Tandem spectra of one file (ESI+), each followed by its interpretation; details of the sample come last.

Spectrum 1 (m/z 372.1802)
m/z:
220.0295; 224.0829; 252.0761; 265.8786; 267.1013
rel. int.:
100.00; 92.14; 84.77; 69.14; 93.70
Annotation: The ion is C21H26NO5+.

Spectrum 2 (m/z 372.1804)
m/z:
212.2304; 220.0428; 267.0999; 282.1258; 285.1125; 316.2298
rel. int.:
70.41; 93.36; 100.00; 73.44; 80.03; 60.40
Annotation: Tentative composition C21H26NO5+.

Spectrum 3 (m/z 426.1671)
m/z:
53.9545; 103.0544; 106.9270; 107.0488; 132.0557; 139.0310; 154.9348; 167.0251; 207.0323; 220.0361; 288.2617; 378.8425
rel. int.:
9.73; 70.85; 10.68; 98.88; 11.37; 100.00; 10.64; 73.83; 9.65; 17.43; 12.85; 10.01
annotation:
-; C8H7+; -; C7H7O+; -; C8H8Cl+; -; C9H8ClO+; -; C8H11ClNO4+; -; -
Annotation: [M+NH4]+ of C21H25ClO6; best candidate, uncertain: Dapagliflozin, CCOc1ccc(Cc2cc(C3OC(CO)C(O)C(O)C3O)ccc2Cl)cc1.
Chance of each structure for C21H25ClO6 [M+NH4]+: 0.51 Dapagliflozin, CCOc1ccc(Cc2cc(C3OC(CO)C(O)C(O)C3O)ccc2Cl)cc1 | 0.11 CCOc1ccc(Cc2cc(C3OC(C(O)CO)C(O)C3O)ccc2Cl)cc1 | 0.06 CCOc1ccccc1Cc1cc(C2OC(CO)C(O)C(O)C2O)ccc1Cl | 0.03 CCOc1ccc(Cc2cc(C3OC(OC)C(O)C(O)C3O)ccc2Cl)cc1 | 0.29 not listed

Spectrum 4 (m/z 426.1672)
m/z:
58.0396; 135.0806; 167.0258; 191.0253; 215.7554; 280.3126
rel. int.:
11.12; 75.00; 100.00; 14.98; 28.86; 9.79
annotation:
-; C9H11O+; C9H8ClO+; C11H8ClO+; -; -
Annotation: [M+NH4]+ of C21H25ClO6; best candidate, uncertain: Dapagliflozin, CCOc1ccc(Cc2cc(C3OC(CO)C(O)C(O)C3O)ccc2Cl)cc1. Likely class: Organooxygen compounds.
Chance of each structure for C21H25ClO6 [M+NH4]+: 0.55 Dapagliflozin, CCOc1ccc(Cc2cc(C3OC(CO)C(O)C(O)C3O)ccc2Cl)cc1 | 0.10 CCOc1ccc(Cc2cc(C3OC(C(O)CO)C(O)C3O)ccc2Cl)cc1 | 0.09 CCOc1ccccc1Cc1cc(C2OC(CO)C(O)C(O)C2O)ccc1Cl | 0.04 CCOc1cccc(Cc2cc(C3OC(CO)C(O)C(O)C3O)ccc2Cl)c1 | 0.04 CCOc1ccc(Cc2cccc(C3OC(CO)C(O)C(O)C3O)c2Cl)cc1 | 0.18 not listed

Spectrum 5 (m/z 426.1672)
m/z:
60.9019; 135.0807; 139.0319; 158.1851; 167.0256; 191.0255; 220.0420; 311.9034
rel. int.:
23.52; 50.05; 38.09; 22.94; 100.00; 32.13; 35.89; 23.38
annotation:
-; C9H11O+; -; -; C9H8ClO+; C11H8ClO+; -; -
Annotation: [M+NH4]+ of C21H25ClO6; best candidate, uncertain: Dapagliflozin, CCOc1ccc(Cc2cc(C3OC(CO)C(O)C(O)C3O)ccc2Cl)cc1. Likely class: Organooxygen compounds.
Chance of each structure for C21H25ClO6 [M+NH4]+: 0.55 Dapagliflozin, CCOc1ccc(Cc2cc(C3OC(CO)C(O)C(O)C3O)ccc2Cl)cc1 | 0.07 CCOc1ccc(Cc2cc(C3OC(C(O)CO)C(O)C3O)ccc2Cl)cc1 | 0.07 CCOc1ccc(Cc2cccc(C3OC(CO)C(O)C(O)C3O)c2Cl)cc1 | 0.04 CCOc1ccc(Cc2ccc(C3OC(CO)C(O)C(O)C3O)cc2Cl)cc1 | 0.04 CCOc1ccc(Cc2cc(C3OC(OC)C(O)C(O)C3O)ccc2Cl)cc1 | 0.23 not listed

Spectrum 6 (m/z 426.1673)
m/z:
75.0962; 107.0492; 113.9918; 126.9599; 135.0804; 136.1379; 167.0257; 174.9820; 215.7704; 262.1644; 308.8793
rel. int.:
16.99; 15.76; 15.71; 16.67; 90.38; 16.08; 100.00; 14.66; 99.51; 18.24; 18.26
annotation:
-; C7H7O+; -; -; C9H11O+; -; C9H8ClO+; -; -; C12H24NO5+ loss of C9H5ClO; -
Annotation: [M+NH4]+ of C21H25ClO6; best candidate, uncertain: Dapagliflozin, CCOc1ccc(Cc2cc(C3OC(CO)C(O)C(O)C3O)ccc2Cl)cc1.
Chance of each structure for C21H25ClO6 [M+NH4]+: 0.55 Dapagliflozin, CCOc1ccc(Cc2cc(C3OC(CO)C(O)C(O)C3O)ccc2Cl)cc1 | 0.05 CCOc1ccc(Cc2cc(C3OC(C(O)CO)C(O)C3O)ccc2Cl)cc1 | 0.40 not listed

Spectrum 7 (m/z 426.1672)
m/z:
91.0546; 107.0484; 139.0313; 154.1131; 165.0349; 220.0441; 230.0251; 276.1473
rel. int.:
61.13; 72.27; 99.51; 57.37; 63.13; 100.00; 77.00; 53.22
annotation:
C7H7+; C7H7O+; C8H8Cl+; -; C9H8ClN+•; -; -; -
Annotation: The ion is C21H29ClNO6+. Likely class: Organooxygen compounds. This scan alone may not settle the call.

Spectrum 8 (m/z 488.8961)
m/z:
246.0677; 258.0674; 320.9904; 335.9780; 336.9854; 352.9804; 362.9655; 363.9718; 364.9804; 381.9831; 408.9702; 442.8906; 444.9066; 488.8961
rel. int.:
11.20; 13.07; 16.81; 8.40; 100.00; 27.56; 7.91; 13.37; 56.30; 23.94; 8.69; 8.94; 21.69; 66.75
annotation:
C17H10O2+•; C18H10O2+•; C18H10BrO+ loss of C2HBrO4; -; C18H10BrO2+ loss of C2HBrO3; C18H10BrO3+ loss of C2HBrO2; -; C19H9BrO3+•; C19H10BrO3+ loss of CHBrO2; C19H11BrO4+•; C20H10BrO5+ loss of HBr; C19H9Br2O3+ loss of CH2O2; C19H11Br2O3+ loss of CO2; precursor
Annotation: Tentatively 4',5'-Dibromofluorescein, O=C1OC2(c3ccccc31)c1ccc(O)c(Br)c1Oc1c2ccc(O)c1Br or a related isomer (C20H10Br2O5, [M+H]+). Likely class: Benzopyrans.
Chance of each structure for C20H10Br2O5 [M+H]+: 0.27 4',5'-Dibromofluorescein, O=C1OC2(c3ccccc31)c1ccc(O)c(Br)c1Oc1c2ccc(O)c1Br | 0.12 O=C(O)c1ccccc1-c1c2ccc(=O)c(Br)c-2oc2c(Br)c(O)ccc12 | 0.12 O=C1OC2(c3ccc(O)cc3Oc3c2cc(Br)c(O)c3Br)c2ccccc21 | 0.06 O=C1OC2(c3cc(Br)c(O)cc3Oc3c2ccc(O)c3Br)c2ccccc21 | 0.06 O=C1OC2(c3ccc(O)cc3Oc3cc(O)c(Br)c(Br)c32)c2ccccc21 | 0.37 not listed
